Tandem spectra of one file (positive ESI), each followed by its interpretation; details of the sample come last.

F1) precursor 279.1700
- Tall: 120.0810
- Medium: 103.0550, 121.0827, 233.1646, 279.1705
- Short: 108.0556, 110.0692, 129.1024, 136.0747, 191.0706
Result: Tentatively 2-[[(2S)-2-amino-3-phenylpropanoyl]amino]hexanoic acid, CCCCC(NC(=O)C(N)Cc1ccccc1)C(=O)O or a related isomer (C15H22N2O3, [M+H]+). Class: Carboxylic acids and derivatives. Elutes at 3.3 min.
Fragment ions: 103.0550 C8H7+ (loss of C7H16N2O3); 120.0810 C8H10N+ (loss of C7H13NO3); 129.1024 C6H13N2O+ (loss of C9H10O2); 136.0747 C8H10NO+ (loss of C7H13NO2); 191.0706 C11H11O3+ (loss of C4H12N2); 233.1646 C14H21N2O+ (loss of CH2O2); 279.1705 C15H23N2O3+ (precursor)

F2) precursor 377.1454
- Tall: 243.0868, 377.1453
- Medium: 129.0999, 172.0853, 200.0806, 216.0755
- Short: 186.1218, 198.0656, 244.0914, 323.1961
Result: [M+H]+ of C17H20N4O6; best candidate, uncertain: Riboflavin, Cc1cc2nc3c(=O)[nH]c(=O)nc-3n(CC(O)C(O)C(O)CO)c2cc1C. Class: Pteridines and derivatives. Elutes at 3.3 min.
Structure candidates for C17H20N4O6 [M+H]+, most likely first: Riboflavin, Cc1cc2nc3c(=O)[nH]c(=O)nc-3n(CC(O)C(O)C(O)CO)c2cc1C (0.58); Cc1ccc2c(nc3c(=O)[nH]c(=O)nc-3n2CC(O)C(O)C(O)CO)c1C (0.08); none of these (0.34)
Fragment ions: 198.0656 C11H8N3O+ (loss of C6H13NO5); 200.0806 C11H10N3O+ (loss of C6H11NO5); 216.0755 C11H10N3O2+ (loss of C6H11NO4); 377.1453 C17H21N4O6+ (precursor)

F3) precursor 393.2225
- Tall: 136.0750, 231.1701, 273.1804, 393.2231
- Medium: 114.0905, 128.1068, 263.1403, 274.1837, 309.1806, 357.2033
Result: Neutral losses: C6H10O5 to 231.1701. Ranked ion formulas (unconfirmed): C17H33N2O8+ 0.49. Elutes at 3.5 min.

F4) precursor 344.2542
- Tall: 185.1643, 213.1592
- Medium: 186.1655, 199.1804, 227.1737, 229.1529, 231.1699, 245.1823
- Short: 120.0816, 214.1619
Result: Tentatively Ile-Val-Leu, CCC(C)C(N)C(=O)NC(C(=O)NC(CC(C)C)C(=O)O)C(C)C or a related isomer (C17H33N3O4, [M+H]+). Class: Polypeptides. Elutes at 3.6 min.
Fragment ions: 120.0816 C8H10N+; 185.1643 C10H21N2O+ (loss of C7H13NO3); 199.1804 C11H23N2O+ (loss of C6H11NO3); 213.1592 C11H21N2O2+ (loss of C6H13NO2); 231.1699 C11H23N2O3+ (loss of C6H11NO)

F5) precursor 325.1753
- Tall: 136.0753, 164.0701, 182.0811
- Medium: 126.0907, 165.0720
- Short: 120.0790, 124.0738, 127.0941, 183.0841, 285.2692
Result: Best ion formula, uncertain: C16H25N2O5+. This spectrum alone may not be enough to confirm it. Elutes at 3.6 min.
Fragment ions: 126.0907 C7H12NO+ (loss of C9H13NO4); 136.0753 C8H10NO+ (loss of C8H15NO4); 164.0701 C9H10NO2+ (loss of C7H15NO3); 182.0811 C9H12NO3+ (loss of C7H13NO2)

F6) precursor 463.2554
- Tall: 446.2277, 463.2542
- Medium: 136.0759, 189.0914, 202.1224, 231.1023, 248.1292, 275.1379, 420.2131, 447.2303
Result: C23H35N4O6+; most likely C23H34N4O6 as [M+H]+. No structure assigned. Elutes at 3.6 min.
Fragment ions: 136.0759 C8H10NO+; 189.0914 C12H13O2+; 202.1224 C13H16NO+; 231.1023 C14H15O3+; 248.1292 C14H18NO3+; 275.1379 C15H19N2O3+ (loss of C8H16N2O3); 420.2131 C21H30N3O6+ (loss of C2H5N); 446.2277 C23H32N3O6+ (loss of NH3); 463.2542 C23H35N4O6+ (precursor)

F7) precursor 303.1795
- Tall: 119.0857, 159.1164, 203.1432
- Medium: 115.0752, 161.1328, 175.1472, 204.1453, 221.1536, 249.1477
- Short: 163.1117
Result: C15H27O6+; most likely C15H26O6 as [M+H]+. No structure assigned. Elutes at 3.7 min.
Fragment ions: 115.0752 C6H11O2+ (loss of C9H16O4); 119.0857 C9H11+ (loss of C6H16O6); 159.1164 C12H15+ (loss of C3H12O6); 161.1328 C12H17+ (loss of C3H10O6); 163.1117 C11H15O+ (loss of C4H12O5); 175.1472 C13H19+ (loss of C2H8O6); 203.1432 C14H19O+ (loss of CH8O5); 221.1536 C14H21O2+ (loss of CH6O4); 249.1477 C15H21O3+ (loss of 3 H2O)

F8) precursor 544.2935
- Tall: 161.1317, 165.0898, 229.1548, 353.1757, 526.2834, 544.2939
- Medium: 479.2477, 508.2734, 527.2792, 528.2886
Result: Neutral losses: H2O to 526.2834, 2 H2O to 508.2734. Small ions: 161.1317 C12H17+. Elutes at 3.7 min.

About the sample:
Sample origin: Homo sapiens
Instrument: maXis
Study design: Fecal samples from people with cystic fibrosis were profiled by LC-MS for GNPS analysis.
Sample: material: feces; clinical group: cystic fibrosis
Title: CF Fecal study
Repository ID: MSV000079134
